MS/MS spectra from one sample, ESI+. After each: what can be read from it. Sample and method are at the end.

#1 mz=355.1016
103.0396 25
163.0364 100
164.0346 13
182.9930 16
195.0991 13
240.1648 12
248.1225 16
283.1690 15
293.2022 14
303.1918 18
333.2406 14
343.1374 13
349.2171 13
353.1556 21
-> Ion C16H19O9+, likely [M+H]+ of C16H18O9; structure open. Much of the strong signal is not assigned to this ion. Observed at 2.2 min.

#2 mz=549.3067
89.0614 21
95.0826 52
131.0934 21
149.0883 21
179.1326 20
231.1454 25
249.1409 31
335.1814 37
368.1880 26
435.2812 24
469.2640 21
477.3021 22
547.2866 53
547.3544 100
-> Unknown. Observed at 4.5 min.

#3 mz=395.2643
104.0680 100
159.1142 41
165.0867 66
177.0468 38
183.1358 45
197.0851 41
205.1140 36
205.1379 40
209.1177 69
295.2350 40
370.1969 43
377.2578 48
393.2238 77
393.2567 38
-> Tentative composition C20H35N4O4+. Observed at 4.7 min.

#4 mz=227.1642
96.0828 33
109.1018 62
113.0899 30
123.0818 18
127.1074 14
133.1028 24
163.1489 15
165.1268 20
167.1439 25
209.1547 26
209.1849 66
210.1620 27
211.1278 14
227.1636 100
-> Tentative composition C13H23O3+. This scan alone may not settle the call. Observed at 5.4 min.

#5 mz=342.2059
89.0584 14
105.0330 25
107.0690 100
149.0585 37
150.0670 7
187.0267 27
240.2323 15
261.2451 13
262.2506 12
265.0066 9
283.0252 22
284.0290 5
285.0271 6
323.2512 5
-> Tentative composition C21H28NO3+. Observed at 5.4 min.
Annotated peaks: 105.0330 C7H5O+; 107.0690 C4H11O3+; 149.0585 C9H9O2+

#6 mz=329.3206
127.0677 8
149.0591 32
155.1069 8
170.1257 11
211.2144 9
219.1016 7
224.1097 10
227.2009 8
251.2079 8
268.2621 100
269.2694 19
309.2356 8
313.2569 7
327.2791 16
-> Not annotated. Observed at 5.5 min.

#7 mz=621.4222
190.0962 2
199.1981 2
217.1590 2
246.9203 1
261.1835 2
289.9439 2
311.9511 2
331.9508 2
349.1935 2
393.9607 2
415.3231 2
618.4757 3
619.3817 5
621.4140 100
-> The ion is C30H62NaO11+. This ion alone may not settle the call. Observed at 5.8 min.

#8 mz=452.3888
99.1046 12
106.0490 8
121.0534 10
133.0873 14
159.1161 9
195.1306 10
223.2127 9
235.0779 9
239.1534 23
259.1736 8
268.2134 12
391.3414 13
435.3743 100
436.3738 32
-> Low-mass fragments fit 159.1161 C12H15+, 106.0490 C3H8NO3+. Observed at 7.4 min.

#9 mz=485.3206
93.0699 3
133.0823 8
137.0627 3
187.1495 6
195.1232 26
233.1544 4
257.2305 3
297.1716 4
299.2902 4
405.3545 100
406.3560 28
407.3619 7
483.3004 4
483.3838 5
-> Tentative composition C28H46NaO5+. This ion alone may not settle the call. Much of the strong signal is not assigned to this ion. Observed at 7.4 min.

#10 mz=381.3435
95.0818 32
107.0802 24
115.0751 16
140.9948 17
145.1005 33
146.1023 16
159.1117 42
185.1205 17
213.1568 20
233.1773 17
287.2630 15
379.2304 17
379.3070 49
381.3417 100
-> Low-mass fragments fit 145.1005 C11H13+, 107.0802 C3H11N2O2+. Observed at 8.2 min.

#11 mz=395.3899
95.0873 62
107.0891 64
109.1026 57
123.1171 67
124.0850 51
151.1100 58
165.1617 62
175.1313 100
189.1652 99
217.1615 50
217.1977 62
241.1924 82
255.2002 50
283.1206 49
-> Low-mass fragments fit 123.1171 C9H15+. Observed at 9.2 min.

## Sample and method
Organism: Homo sapiens
Mass spectrometer: maXis
Preparation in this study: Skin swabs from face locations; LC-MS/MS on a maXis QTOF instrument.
Treatment: Colgate facial cleanser
Time: day 1, 4 hours after first use
Material: facial skin swab
Dataset: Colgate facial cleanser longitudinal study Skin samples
Keywords: Facial cleanser, skin, temporal
Accession: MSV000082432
